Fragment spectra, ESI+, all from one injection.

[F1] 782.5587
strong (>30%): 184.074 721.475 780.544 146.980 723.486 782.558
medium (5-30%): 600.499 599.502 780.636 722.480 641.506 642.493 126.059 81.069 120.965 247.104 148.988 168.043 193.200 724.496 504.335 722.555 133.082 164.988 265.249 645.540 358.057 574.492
Ion formula probably C42H82NNaO8P+. This scan alone may not settle the call. Eluted at 770 s.

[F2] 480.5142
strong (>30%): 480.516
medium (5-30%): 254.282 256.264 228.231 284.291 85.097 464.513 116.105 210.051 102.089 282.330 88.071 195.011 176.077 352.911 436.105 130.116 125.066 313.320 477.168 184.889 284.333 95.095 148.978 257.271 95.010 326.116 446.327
Ion formula probably C32H66NO+. Eluted at 706 s.

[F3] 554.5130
strong (>30%): 264.267 [C18H34N+] 252.265
medium (5-30%): 282.278 [C18H36NO+] 282.316 [C19H40N+] 551.631 464.509 465.529 552.599 254.284 [C17H36N+] 265.270 79.064 297.258 [C22H33+] 512.444 283.342 519.501 255.283 170.186 493.259 536.500 [C34H66NO3+ (loss of H2O)] 96.098 300.282 121.097 171.116 [C13H15+] 317.150 288.245 539.444 494.560 518.497
Probably Cer 34:1;O3, C34H67NO4, as [M+H]+. Confidence 0.75. Eluted at 714 s.

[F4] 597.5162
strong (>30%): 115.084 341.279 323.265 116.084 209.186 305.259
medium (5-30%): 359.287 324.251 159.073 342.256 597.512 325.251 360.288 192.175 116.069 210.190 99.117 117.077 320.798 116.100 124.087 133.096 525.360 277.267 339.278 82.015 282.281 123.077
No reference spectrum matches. No formula scored well. Fragments with one fitting formula: 116.069 C5H10NO2+, 99.117 C7H15+. Eluted at 723 s.

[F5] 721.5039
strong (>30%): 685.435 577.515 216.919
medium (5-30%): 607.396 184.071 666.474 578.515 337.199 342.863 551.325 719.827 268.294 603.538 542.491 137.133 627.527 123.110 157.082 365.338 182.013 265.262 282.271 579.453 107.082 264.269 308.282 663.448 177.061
Ion formula probably C38H74O10P+. This scan alone may not settle the call. Some main peaks are unassigned, so the spectrum may be mixed. Eluted at 784 s.

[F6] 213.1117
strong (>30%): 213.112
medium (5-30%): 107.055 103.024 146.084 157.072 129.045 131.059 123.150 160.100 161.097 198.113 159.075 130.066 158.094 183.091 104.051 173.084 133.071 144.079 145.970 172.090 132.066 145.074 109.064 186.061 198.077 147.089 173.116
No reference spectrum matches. No formula scored well. Fragments with one fitting formula: 130.066 C9H8N+. Often a marker: 130.066 (indole methylene); isomers are possible. Eluted at 693 s.

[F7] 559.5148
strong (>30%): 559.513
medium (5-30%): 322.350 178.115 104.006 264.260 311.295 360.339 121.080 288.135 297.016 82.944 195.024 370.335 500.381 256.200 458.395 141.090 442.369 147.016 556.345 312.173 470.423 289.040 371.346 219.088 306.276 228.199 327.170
Ion formula probably C34H68N2NaO2+. This ion alone may not settle the call. Eluted at 702 s.

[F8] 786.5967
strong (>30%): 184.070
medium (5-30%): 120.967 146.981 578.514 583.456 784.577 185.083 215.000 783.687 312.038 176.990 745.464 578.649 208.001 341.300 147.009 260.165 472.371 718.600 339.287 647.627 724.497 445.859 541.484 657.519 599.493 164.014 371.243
Ion formula probably C44H85NO8P+. Eluted at 749 s.

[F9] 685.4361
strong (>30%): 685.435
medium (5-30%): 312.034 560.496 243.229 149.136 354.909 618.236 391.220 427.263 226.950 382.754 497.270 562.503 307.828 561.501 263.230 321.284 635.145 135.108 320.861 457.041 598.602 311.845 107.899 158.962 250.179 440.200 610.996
The ion is C42H63NaO4P+. This ion alone may not settle the call. Some main peaks are unassigned, so the spectrum may be mixed. Eluted at 778 s.

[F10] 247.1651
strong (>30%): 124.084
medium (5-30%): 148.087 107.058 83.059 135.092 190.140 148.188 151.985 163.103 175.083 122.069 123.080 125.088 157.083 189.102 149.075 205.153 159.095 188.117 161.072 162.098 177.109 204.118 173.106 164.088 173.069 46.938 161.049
Ion formula probably C12H19N6+. This scan alone may not settle the call. Some main peaks are unassigned, so the spectrum may be mixed. Eluted at 791 s.

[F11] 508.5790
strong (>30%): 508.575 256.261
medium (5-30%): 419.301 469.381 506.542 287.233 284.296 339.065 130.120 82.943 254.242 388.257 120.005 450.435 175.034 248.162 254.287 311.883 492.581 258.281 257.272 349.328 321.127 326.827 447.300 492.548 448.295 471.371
Ion formula probably C35H74N+. This scan alone may not settle the call. Some main peaks are unassigned, so the spectrum may be mixed. Eluted at 714 s.

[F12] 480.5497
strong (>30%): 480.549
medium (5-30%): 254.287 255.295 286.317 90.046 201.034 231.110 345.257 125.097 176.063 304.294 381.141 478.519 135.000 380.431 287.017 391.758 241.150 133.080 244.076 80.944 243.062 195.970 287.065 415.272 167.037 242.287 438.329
Ion formula probably C33H70N+. This scan alone may not settle the call. Eluted at 756 s.

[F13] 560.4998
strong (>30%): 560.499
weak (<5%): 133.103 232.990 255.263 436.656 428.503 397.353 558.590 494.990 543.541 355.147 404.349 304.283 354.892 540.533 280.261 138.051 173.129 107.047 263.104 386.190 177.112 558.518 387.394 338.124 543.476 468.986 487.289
The ion is C34H67NNaO3+. This ion alone may not settle the call. Eluted at 760 s.

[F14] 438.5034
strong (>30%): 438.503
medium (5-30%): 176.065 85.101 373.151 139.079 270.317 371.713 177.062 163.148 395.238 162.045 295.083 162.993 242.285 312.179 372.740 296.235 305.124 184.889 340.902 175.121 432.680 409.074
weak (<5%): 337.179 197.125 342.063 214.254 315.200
Ion formula probably C30H64N+. This scan alone may not settle the call. Eluted at 740 s.

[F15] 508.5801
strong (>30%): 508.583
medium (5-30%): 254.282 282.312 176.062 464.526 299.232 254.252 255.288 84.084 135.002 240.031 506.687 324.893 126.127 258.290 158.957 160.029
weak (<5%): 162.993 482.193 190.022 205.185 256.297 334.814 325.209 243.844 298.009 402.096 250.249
Ion formula probably C35H74N+. This scan alone may not settle the call. Eluted at 778 s.

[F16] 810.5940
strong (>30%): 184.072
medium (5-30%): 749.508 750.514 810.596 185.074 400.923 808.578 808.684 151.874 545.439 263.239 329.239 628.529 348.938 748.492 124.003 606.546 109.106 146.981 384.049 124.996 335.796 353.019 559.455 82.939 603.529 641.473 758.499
Ion formula probably C46H85NO8P+. This scan alone may not settle the call. Eluted at 748 s.

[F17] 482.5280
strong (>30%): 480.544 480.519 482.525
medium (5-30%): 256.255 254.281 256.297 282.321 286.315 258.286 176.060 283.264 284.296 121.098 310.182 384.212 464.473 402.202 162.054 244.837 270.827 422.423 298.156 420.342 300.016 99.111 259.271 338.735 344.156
Ion formula probably C32H68NO+. This scan alone may not settle the call. Some main peaks are unassigned, so the spectrum may be mixed. Eluted at 725 s.

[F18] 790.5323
strong (>30%): 184.071
medium (5-30%): 790.533 [precursor] 649.515 788.604 787.607 164.008 650.518 787.493 91.053 [C7H7+] 385.332 331.139 122.972 284.722 650.394 249.133 558.479 735.459 124.094 339.801 145.997 607.570 619.476 443.258 461.194 325.223 339.284 655.555 120.964
Ion formula probably C45H77NO8P+. This scan alone may not settle the call. Confidence 0.71. Eluted at 690 s.

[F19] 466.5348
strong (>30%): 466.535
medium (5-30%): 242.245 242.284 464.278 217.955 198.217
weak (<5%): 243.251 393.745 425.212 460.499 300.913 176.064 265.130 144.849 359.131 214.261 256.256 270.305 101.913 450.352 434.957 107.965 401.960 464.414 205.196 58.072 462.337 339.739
Ion formula probably C32H68N+. This scan alone may not settle the call. Eluted at 767 s.

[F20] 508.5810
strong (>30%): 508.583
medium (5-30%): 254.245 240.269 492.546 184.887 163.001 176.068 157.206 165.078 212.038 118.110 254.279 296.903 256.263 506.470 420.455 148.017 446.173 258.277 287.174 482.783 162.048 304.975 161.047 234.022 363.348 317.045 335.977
Ion formula probably C35H74N+. Eluted at 746 s.

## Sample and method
Species named by the depositors: Homo sapiens
Acquired on: maXis
Preparation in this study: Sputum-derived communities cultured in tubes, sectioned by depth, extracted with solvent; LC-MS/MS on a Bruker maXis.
Run details: material: sputum culture section; treatment: untreated
Title: 3D WinCF Tubes
Keywords: cystic fibrosis
